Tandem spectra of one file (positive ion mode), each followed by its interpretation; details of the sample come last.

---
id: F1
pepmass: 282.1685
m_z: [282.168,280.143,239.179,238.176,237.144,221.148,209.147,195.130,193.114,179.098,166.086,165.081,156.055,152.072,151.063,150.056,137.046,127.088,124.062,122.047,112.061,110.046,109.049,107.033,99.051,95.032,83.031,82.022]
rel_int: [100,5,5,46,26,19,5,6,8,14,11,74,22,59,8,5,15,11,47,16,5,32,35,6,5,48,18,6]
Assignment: Low-mass fragments fit 109.049 C3H9O4+. tR 92 s.

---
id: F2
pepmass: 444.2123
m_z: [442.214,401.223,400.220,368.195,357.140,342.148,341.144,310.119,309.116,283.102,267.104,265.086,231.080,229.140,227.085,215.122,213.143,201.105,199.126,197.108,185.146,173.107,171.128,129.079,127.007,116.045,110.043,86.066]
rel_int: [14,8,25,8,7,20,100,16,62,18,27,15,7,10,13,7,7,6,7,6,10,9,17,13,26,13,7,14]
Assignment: Losses from the precursor: CO2 to 400.220. Low-mass fragments fit 173.107 C11H13N2+. tR 98 s.

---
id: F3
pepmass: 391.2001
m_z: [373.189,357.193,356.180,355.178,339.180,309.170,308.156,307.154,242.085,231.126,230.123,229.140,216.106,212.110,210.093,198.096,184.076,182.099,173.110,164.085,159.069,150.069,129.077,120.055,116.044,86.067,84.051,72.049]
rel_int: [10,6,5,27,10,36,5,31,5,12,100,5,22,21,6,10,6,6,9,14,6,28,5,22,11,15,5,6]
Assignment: Losses from the precursor: H2O to 373.189, 2 H2O to 355.178. Low-mass fragments fit 120.055 C6H6N3+. tR 99 s.

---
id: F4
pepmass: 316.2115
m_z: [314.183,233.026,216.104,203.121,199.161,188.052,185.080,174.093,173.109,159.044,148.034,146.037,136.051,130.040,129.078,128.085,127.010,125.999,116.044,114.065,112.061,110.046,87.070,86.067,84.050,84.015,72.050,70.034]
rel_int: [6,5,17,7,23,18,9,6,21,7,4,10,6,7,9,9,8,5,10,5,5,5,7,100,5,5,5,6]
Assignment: Tentative composition C16H30NO5+. The call may need more than this one scan. Much of the strong signal is not assigned to this ion. tR 100 s.

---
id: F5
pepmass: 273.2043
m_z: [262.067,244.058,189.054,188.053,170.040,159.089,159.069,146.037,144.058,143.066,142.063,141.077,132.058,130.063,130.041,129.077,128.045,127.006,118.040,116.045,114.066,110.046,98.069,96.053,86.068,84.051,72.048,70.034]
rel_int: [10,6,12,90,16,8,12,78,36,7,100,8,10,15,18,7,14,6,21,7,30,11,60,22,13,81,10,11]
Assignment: Low-mass fragments fit 141.077 C5H9N4O+, 114.066 C4H8N3O+. tR 100 s.

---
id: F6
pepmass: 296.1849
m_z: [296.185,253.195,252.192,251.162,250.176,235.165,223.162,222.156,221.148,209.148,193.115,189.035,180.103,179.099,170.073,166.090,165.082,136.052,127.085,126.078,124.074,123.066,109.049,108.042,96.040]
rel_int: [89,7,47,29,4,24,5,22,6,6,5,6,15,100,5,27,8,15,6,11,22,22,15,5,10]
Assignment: Losses from the precursor: CH3NO to 251.162. Low-mass fragments fit 109.049 C3H9O4+. tR 110 s.

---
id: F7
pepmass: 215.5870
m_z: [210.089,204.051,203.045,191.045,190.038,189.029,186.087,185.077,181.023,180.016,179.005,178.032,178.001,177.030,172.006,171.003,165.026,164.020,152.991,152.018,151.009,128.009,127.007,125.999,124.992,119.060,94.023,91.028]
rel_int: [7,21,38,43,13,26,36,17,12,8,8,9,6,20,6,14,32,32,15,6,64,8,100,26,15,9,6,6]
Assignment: Not annotated. tR 111 s.

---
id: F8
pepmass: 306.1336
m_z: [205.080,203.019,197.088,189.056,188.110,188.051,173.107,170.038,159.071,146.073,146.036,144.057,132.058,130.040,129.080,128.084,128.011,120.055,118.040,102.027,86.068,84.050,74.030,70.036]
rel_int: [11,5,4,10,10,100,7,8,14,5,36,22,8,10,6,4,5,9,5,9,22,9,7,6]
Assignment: Low-mass fragments fit 173.107 C11H13N2+, 120.055 C6H6N3+. tR 111 s.

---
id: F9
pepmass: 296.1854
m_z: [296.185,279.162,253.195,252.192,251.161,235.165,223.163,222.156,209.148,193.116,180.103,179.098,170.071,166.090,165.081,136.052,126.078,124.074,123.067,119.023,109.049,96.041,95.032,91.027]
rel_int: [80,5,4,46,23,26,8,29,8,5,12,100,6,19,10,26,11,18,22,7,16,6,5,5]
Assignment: Low-mass fragments fit 170.071 C10H8N3+, 109.049 C3H9O4+. tR 113 s.

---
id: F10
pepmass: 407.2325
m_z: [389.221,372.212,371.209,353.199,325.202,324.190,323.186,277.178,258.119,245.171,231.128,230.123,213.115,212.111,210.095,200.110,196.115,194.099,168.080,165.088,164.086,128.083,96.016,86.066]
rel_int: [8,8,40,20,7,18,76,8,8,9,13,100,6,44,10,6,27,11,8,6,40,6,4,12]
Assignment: Losses from the precursor: 2 H2O to 371.209, 3 H2O to 353.199. tR 117 s.

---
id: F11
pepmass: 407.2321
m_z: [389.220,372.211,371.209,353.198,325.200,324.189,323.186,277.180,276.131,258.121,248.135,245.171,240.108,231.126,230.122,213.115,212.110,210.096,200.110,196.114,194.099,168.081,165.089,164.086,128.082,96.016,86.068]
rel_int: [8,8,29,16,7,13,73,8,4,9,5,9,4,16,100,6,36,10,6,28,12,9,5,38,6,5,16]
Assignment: Losses from the precursor: 2 H2O to 371.209, 3 H2O to 353.198. tR 118 s.

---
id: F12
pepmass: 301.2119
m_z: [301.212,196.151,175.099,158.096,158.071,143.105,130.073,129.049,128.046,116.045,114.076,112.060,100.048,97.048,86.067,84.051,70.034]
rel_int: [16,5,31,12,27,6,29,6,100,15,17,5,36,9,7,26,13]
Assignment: Low-mass fragments fit 158.071 C9H8N3+. tR 122 s.

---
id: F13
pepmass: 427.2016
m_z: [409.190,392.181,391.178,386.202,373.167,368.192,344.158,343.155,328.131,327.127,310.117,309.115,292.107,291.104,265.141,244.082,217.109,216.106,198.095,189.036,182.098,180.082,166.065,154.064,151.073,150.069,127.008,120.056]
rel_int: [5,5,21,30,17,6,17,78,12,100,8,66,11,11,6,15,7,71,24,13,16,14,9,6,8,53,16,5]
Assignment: Losses from the precursor: 2 H2O to 391.178. Low-mass fragments fit 120.056 C6H6N3+. tR 124 s.

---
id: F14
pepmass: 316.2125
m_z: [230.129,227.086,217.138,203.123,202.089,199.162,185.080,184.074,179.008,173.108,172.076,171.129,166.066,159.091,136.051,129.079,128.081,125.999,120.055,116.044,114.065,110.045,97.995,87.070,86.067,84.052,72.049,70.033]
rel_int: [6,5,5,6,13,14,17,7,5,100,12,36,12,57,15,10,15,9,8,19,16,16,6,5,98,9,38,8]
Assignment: Low-mass fragments fit 159.091 C10H11N2+, 128.081 C5H10N3O+, 120.055 C6H6N3+, 114.065 C4H8N3O+. tR 129 s.

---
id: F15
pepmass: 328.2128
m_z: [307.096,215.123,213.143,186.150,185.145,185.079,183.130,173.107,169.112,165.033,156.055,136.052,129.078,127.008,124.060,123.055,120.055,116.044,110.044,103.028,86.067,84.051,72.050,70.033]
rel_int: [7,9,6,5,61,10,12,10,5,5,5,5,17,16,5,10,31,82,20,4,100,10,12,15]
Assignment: Low-mass fragments fit 173.107 C11H13N2+, 156.055 C9H6N3+, 120.055 C6H6N3+. tR 132 s.

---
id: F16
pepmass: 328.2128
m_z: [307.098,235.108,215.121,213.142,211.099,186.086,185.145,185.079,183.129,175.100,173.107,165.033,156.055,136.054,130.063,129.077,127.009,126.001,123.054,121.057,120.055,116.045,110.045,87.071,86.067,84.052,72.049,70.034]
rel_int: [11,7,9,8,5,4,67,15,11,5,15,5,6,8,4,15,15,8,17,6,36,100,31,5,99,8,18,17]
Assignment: Low-mass fragments fit 173.107 C11H13N2+, 156.055 C9H6N3+, 120.055 C6H6N3+. tR 133 s.

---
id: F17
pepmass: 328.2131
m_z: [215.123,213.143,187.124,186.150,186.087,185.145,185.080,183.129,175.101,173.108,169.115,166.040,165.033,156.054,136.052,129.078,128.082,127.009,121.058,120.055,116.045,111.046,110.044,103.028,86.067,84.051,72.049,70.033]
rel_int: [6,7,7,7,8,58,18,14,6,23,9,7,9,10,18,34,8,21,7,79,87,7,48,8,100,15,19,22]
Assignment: Low-mass fragments fit 128.082 C5H10N3O+, 120.055 C6H6N3+. tR 135 s.

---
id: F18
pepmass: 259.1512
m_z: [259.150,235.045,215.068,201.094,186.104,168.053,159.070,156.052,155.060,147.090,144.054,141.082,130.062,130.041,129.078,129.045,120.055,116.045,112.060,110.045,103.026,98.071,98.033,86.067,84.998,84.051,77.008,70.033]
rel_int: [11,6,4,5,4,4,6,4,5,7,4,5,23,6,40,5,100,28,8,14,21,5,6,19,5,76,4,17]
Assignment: Low-mass fragments fit 120.055 C6H6N3+, 98.071 C4H8N3+. tR 137 s.

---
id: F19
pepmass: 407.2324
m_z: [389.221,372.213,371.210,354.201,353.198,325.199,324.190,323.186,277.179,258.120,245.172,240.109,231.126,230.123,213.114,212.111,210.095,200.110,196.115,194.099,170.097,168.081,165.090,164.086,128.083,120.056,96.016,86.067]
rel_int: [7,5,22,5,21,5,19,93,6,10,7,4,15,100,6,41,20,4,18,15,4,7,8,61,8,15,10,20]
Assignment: Losses from the precursor: 2 H2O to 371.210, 3 H2O to 353.198. tR 147 s.

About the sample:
Species: Cortinarius croceus
Acquired on: impact HD
Sample: extract: methanol; setting: wild collected, mushroom festival, rural; material: mushroom fruiting body tissue
Dataset: Mount Pisgah Mushrooms 2019 Samples
Tags: Mushrooms, Mount Pisgah
Accession: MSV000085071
